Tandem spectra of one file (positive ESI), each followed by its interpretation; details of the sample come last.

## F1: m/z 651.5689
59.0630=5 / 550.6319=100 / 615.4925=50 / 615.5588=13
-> Ion formula probably C39H75N2O5+. Another ion of the same compound would help confirm this. Much of the strong signal is not assigned to this ion. It comes off at 7.6 min.

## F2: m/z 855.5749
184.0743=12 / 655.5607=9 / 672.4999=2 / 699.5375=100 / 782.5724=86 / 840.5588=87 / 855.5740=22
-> Tentatively the lipid PC 42:9;O (C50H82NO9P, [M+H-H2O]+). The selected precursor is its M+1 isotope peak. It comes off at 6.2 min.

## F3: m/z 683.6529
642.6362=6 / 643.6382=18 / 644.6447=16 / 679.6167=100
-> Reads as inorganic or metal-containing ion. It comes off at 9.2 min.

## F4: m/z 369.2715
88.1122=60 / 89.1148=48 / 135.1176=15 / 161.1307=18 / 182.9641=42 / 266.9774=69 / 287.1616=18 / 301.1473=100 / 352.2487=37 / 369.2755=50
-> Fragments with one fitting formula: 135.1176 C10H15+, 88.1122 C5H14N+. It comes off at 9.7 min.

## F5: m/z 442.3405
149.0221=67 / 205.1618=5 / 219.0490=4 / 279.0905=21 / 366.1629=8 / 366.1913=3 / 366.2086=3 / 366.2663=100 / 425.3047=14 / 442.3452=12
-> Candidate ion formulas, none certain: C23H50NNaO3P+ (49% of fragment height). It comes off at 8.2 min.

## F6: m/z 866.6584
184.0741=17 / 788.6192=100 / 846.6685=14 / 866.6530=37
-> Tentatively the lipid PC 42:5 (C50H90NO8P, [M+H]+). The selected precursor is its M+2 isotope peak. It comes off at 7.2 min.

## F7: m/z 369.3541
88.1135=16 / 131.0854=13 (C10H11+) / 133.1020=17 (C10H13+) / 143.0885=12 / 145.1009=16 (C11H13+) / 147.1207=10 / 157.1015=13 (C12H13+) / 184.9632=16 / 269.1404=16 / 269.2277=100 (C20H29+)
-> Ion formula probably C27H45+. Possibly formed in the source. It comes off at 9.0 min.

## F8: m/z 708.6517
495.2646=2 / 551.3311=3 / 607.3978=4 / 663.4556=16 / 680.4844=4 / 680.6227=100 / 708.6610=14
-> Neutral losses: C2H4 to 680.6227. Candidate ion formulas, none certain: C44H86NO5+ (42% of fragment height). It comes off at 9.6 min.

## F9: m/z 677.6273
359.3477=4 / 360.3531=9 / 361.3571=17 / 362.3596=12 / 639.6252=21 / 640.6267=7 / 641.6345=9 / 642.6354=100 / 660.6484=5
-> Reads as inorganic or metal-containing ion. It comes off at 9.2 min.

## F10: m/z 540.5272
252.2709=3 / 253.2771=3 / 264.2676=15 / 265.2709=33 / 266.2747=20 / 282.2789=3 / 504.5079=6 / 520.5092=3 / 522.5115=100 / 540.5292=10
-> Ion formula C34H68NO3+; adduct and structure open. The selected precursor is its M+2 isotope peak. It comes off at 6.8 min.

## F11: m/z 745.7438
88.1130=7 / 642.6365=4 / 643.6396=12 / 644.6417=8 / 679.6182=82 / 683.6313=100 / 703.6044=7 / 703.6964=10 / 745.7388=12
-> Neutral losses: C3H6 to 703.6964. Fragments with one fitting formula: 88.1130 C5H14N+. It comes off at 9.2 min.

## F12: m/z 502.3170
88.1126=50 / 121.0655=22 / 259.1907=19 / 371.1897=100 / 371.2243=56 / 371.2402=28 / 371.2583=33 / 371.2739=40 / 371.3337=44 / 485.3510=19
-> Fragments with one fitting formula: 121.0655 C8H9O+, 88.1126 C5H14N+. It comes off at 8.9 min.

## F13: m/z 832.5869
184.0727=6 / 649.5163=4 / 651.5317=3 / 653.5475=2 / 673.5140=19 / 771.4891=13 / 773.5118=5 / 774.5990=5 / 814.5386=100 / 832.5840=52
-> Ion formula probably C46H84NNaO8P+. Much of the strong signal is not assigned to this ion. It comes off at 6.8 min.

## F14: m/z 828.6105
125.0001=3 / 184.0736=78 (C5H15NO4P+) / 522.3546=3 / 786.6036=100 (C44H85NO8P+ (loss of C2H2O)) / 828.6083=15 (C46H87NO9P+ precursor)
-> C46H87NO9P+; most likely C46H86NO9P as [M+H]+. No structure assigned. It comes off at 6.7 min.

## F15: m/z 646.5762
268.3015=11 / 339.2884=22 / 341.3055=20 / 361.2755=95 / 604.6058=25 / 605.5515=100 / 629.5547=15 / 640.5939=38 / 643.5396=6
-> Reads as inorganic or metal-containing ion. It comes off at 8.4 min.

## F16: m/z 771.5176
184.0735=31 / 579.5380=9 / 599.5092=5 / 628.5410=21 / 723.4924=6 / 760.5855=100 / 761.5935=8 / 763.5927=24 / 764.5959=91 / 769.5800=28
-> Ion formula probably C45H73NO7P+. The selected precursor is its M+1 isotope peak. It comes off at 6.6 min.

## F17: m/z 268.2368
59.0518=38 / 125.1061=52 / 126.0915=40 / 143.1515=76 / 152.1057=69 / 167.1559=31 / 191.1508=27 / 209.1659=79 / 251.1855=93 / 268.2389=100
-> No annotation. It comes off at 9.6 min.

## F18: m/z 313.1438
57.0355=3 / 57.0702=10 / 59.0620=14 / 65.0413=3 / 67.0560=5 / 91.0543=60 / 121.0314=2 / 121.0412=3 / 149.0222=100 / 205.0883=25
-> Fragments with one fitting formula: 91.0543 C7H7+, 57.0702 C4H9+. Possible markers: 91.0543 (benzyl or tropylium). It comes off at 7.5 min.

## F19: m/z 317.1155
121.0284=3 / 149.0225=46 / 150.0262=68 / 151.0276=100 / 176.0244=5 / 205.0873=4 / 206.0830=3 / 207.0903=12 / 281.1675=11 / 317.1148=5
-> Ion formula C16H22KO4+; adduct and structure open. Much of the strong signal is not assigned to this ion. It comes off at 8.6 min.

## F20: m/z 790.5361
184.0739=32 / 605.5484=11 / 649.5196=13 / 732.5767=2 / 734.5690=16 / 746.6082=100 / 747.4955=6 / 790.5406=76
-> Ion formula probably C43H78NNaO8P+. A better scan would help confirm this. It comes off at 7.0 min.

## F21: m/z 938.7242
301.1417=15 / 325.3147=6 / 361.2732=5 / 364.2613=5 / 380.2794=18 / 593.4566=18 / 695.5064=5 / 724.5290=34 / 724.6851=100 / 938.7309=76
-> Ion formula probably C61H96NO6+. It comes off at 9.5 min.

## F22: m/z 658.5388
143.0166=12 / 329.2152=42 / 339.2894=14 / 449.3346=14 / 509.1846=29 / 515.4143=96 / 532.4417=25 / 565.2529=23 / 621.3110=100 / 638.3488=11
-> Ion formula probably C41H72NO5+. A better scan would help confirm this. Much of the strong signal is not assigned to this ion. It comes off at 7.3 min.

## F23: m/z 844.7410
149.0232=85 (C8H5O3+) / 167.0333=6 / 279.1624=10 (C19H21NO+•) / 391.2867=38 (C24H39O4+) / 547.4752=28 (C35H63O4+) / 573.4980=12 / 575.5016=6 / 818.6275=8 / 818.7296=47 / 844.7457=100 (C53H98NO6+ precursor)
-> Ion formula probably C53H98NO6+. It comes off at 9.9 min.

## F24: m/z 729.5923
184.0737=41 (C5H15NO4P+) / 705.5920=15 / 711.5811=1 / 729.5918=100 (C41H82N2O6P+ precursor)
-> Probably SM 36:2;O2, C41H81N2O6P, as [M+H]+. It comes off at 6.1 min.

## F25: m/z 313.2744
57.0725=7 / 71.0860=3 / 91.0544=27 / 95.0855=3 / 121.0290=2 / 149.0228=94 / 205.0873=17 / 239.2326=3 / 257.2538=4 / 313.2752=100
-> Ion formula C19H37O3+; adduct and structure open. Possibly formed in the source. It comes off at 7.9 min.

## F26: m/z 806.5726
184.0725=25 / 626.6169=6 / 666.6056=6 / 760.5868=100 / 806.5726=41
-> Ion formula probably C46H81NO8P+. It comes off at 9.1 min.

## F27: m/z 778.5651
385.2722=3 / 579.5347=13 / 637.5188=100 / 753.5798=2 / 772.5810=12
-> Ion formula probably C45H79NO7P+. The selected precursor is its M+2 isotope peak. It comes off at 6.5 min.

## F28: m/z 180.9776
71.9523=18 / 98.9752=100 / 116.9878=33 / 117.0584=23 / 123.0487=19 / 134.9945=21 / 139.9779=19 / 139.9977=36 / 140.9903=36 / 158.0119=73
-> Probably not a sample metabolite as such: iron adduct ion, FeC7H9S+. It comes off at 9.8 min.

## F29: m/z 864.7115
313.2749=3 (C19H37O3+) / 519.4440=16 / 591.4373=4 / 623.5041=13 (C41H67O4+) / 663.4604=10 / 680.6252=67 (C50H80+•) / 691.6909=5 / 708.4209=9 / 708.6624=32 / 864.7073=100 (C55H94NO6+ precursor)
-> Ion formula probably C55H94NO6+. It comes off at 9.6 min.

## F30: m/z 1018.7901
184.0727=2 / 311.2367=1 / 413.2661=21 / 673.5201=19 (C45H69O4+) / 695.5056=3 (C47H67O4+) / 743.4636=1 / 803.5465=12 (C53H73NO5+•) / 803.7527=3 / 1001.7688=3 / 1018.7857=100 (C67H104NO6+ precursor)
-> Ion formula C67H104NO6+; adduct and structure open. Likely class: Glycerolipids. A better scan would help confirm this. It comes off at 9.8 min.

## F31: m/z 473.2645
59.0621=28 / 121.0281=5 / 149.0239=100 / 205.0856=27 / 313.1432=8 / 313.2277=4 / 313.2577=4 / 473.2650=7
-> Candidate ion formulas, none certain: C26H37N2O6+ (72% of fragment height). It comes off at 7.6 min.

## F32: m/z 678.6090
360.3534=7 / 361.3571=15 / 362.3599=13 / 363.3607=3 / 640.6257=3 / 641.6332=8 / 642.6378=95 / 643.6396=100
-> Reads as inorganic or metal-containing ion. It comes off at 9.2 min.

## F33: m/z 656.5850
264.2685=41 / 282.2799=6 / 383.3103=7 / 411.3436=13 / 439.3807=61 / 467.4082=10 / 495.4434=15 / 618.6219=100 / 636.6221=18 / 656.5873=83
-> Ion formula probably C39H78NO6+. A better scan would help confirm this. It comes off at 8.6 min.

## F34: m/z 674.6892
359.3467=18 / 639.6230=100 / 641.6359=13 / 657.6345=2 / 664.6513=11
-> Reads as inorganic or metal-containing ion. It comes off at 9.2 min.

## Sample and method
Organism: Mus musculus
This injection: time: 1 year old; genotype: Abca1/Abcg1 double knockout, rod specific; material: retinal tissue
Title: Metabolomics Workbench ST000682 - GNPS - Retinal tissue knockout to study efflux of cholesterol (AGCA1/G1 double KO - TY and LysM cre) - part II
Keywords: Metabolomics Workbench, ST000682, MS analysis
